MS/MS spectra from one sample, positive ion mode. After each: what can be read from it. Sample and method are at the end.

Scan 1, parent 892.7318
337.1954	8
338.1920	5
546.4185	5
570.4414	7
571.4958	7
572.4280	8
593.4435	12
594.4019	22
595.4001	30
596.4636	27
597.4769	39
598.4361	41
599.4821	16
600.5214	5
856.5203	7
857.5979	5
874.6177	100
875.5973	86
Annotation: Best ion formula, uncertain: C57H98NO6+. This scan alone may not settle the call. Much of the strong signal is not assigned to this ion. RT = 19.4 min

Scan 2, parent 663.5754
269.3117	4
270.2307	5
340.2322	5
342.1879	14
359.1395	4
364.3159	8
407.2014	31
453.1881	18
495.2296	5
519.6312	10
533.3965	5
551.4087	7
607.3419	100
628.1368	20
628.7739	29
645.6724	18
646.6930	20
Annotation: Best ion formula, uncertain: C41H76NO5+. The selected precursor is its M+1 isotope peak. RT = 16.1 min

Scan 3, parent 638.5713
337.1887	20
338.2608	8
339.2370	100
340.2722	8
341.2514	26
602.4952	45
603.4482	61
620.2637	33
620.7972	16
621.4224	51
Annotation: Best ion formula, uncertain: C39H76NO5+. This scan alone may not settle the call. Much of the strong signal is not assigned to this ion. RT = 16.0 min

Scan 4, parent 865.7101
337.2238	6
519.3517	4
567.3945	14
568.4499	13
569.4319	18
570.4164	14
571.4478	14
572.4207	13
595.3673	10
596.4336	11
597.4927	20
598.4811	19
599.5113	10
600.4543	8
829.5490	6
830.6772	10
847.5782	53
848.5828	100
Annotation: Best ion formula, uncertain: C55H94NO6+. The selected precursor is its M+1 isotope peak. RT = 18.9 min

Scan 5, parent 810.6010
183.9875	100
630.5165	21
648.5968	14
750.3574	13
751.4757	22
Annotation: Best ion formula, uncertain: C46H85NO8P+. RT = 17.5 min

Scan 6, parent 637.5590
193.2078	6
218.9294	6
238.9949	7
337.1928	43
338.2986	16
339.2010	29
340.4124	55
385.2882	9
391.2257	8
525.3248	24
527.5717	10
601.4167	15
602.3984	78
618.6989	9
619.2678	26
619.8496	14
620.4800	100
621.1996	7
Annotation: Best ion formula, uncertain: C39H74NO5+. The selected precursor is its M+1 isotope peak. RT = 15.8 min

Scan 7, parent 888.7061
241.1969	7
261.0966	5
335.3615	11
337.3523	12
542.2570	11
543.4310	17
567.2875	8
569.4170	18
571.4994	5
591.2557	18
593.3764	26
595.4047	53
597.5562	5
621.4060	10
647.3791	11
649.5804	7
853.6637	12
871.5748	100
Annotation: Best ion formula, uncertain: C57H94NO6+. This scan alone may not settle the call. Much of the strong signal is not assigned to this ion. RT = 18.5 min

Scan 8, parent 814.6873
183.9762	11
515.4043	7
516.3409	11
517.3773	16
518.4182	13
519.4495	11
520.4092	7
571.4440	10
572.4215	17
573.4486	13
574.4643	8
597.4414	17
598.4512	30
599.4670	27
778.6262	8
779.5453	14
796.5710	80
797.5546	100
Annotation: Best ion formula, uncertain: C51H92NO6+. This scan alone may not settle the call. Much of the strong signal is not assigned to this ion. RT = 18.8 min

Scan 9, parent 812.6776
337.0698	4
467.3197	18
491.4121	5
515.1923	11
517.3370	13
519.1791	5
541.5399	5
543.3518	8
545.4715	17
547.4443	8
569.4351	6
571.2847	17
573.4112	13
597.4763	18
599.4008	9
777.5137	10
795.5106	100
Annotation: Best ion formula, uncertain: C51H90NO6+. Much of the strong signal is not assigned to this ion. RT = 19.4 min

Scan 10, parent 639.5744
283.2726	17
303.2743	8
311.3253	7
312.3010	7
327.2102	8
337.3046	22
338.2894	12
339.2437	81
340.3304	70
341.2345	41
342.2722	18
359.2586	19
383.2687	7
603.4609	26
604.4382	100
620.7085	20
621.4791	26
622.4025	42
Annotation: Best ion formula, uncertain: C39H76NO5+. The selected precursor is its M+1 isotope peak. RT = 16.9 min

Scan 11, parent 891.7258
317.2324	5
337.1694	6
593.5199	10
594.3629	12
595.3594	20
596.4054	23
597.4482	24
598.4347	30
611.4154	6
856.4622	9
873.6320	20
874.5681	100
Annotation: Best ion formula, uncertain: C57H96NO6+. The selected precursor is its M+1 isotope peak. RT = 19.1 min

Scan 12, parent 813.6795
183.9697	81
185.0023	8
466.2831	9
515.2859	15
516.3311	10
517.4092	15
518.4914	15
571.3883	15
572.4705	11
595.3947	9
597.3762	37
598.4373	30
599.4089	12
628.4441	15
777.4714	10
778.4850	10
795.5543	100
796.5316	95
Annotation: Best ion formula, uncertain: C51H90NO6+. The selected precursor is its M+1 isotope peak. RT = 18.3 min

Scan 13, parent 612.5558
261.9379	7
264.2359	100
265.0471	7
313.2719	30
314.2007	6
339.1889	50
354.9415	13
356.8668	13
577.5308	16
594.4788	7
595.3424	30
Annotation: Best ion formula, uncertain: C37H74NO5+. Much of the strong signal is not assigned to this ion. RT = 16.0 min

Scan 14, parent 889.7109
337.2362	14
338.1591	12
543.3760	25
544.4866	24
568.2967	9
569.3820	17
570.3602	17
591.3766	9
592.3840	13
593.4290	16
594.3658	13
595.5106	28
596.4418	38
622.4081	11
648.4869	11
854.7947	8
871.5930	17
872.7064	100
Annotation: Best ion formula, uncertain: C57H94NO6+. The selected precursor is its M+1 isotope peak. RT = 18.8 min

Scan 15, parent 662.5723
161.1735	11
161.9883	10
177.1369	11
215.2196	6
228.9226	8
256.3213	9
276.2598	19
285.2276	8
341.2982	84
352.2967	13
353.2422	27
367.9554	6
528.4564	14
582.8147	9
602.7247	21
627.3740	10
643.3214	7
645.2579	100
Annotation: Best ion formula, uncertain: C41H76NO5+. Much of the strong signal is not assigned to this ion. RT = 16.5 min

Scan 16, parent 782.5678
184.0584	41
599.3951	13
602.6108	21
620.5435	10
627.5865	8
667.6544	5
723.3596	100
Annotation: Best ion formula, uncertain: C44H81NO8P+. Much of the strong signal is not assigned to this ion. RT = 16.7 min

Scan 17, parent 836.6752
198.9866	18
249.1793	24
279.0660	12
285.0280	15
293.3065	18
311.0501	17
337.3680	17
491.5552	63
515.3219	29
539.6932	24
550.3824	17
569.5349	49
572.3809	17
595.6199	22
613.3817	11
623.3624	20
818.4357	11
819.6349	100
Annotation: Best ion formula, uncertain: C53H90NO6+. This scan alone may not settle the call. RT = 19.3 min

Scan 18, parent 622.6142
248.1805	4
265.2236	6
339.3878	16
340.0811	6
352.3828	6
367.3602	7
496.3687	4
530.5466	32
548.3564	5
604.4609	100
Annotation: Best ion formula, uncertain: C40H80NO3+. This scan alone may not settle the call. Much of the strong signal is not assigned to this ion. RT = 18.0 min

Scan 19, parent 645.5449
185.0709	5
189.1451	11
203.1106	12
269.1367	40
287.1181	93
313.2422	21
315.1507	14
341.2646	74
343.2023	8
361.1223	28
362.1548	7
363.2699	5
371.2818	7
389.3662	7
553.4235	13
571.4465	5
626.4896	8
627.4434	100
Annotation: Best ion formula, uncertain: C41H73O5+. Another ion of the same compound would help confirm this. Much of the strong signal is not assigned to this ion. RT = 16.2 min

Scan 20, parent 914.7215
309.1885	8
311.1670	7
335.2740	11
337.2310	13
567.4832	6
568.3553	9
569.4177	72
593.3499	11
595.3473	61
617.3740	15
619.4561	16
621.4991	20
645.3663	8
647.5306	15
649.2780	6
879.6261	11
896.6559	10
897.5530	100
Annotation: Best ion formula, uncertain: C59H96NO6+. This scan alone may not settle the call. Much of the strong signal is not assigned to this ion. RT = 18.8 min

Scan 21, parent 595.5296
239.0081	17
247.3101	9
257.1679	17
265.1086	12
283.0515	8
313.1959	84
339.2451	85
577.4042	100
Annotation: Best ion formula, uncertain: C37H71O5+. Another ion of the same compound would help confirm this. Much of the strong signal is not assigned to this ion. RT = 16.1 min

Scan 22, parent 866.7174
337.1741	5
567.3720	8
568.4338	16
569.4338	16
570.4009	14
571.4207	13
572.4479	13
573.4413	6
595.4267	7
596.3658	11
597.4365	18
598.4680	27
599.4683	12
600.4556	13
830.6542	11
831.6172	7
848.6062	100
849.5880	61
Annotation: Best ion formula, uncertain: C55H96NO6+. This scan alone may not settle the call. Much of the strong signal is not assigned to this ion. RT = 19.2 min

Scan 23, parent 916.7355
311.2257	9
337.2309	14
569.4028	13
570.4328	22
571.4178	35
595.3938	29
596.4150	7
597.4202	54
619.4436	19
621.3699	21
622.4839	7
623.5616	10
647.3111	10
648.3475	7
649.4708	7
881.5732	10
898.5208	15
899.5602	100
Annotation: Best ion formula, uncertain: C59H98NO6+. This scan alone may not settle the call. Much of the strong signal is not assigned to this ion. RT = 19.3 min

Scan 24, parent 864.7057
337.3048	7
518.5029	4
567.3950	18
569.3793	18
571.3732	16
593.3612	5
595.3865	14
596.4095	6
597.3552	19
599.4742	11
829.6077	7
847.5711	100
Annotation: Best ion formula, uncertain: C55H94NO6+. This scan alone may not settle the call. Much of the strong signal is not assigned to this ion. RT = 18.8 min

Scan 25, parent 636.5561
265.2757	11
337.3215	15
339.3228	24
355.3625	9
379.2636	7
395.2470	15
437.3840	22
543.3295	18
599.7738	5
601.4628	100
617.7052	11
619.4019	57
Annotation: Best ion formula, uncertain: C39H74NO5+. This scan alone may not settle the call. Much of the strong signal is not assigned to this ion. RT = 16.4 min

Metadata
Organism or sample type: Mus musculus
Acquired on: LTQ-FT Thermo Scientific
Method: phospholipid positive mode LC-MS, FT-ICR
Genotype: wild type
Material: hepatocyte lipid droplets
Treatment: fasted, normal chow diet
Study: MetaboLights MTBLS26 - GNPS Lipidomic analysis of lipid droplets from murine hepatocytes reveals distinct signatures for nutritional stress.
Tags: murine
